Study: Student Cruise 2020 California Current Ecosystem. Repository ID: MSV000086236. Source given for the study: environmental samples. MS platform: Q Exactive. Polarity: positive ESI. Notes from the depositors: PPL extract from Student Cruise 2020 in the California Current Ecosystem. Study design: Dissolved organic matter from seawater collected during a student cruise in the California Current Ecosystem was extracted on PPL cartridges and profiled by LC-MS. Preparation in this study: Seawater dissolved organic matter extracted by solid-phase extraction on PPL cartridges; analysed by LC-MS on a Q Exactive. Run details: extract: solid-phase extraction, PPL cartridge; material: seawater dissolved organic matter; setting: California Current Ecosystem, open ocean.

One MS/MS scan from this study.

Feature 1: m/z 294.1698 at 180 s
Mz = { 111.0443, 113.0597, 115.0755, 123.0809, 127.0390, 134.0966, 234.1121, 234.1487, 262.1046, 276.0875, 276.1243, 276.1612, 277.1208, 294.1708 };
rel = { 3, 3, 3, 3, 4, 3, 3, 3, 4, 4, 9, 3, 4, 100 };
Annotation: Best ion formula, uncertain: C16H24NO4+.
Annotated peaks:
m/z 294.1708 precursor
m/z 234.1487 C14H20NO2+ (C2H4O2 lost)
m/z 234.1121 C13H16NO3+ (C3H8O lost)
m/z 134.0966 C9H12N+
m/z 127.0390 C6H7O3+
m/z 115.0755 C6H11O2+
m/z 113.0597 C6H9O2+
m/z 111.0443 C6H7O2+
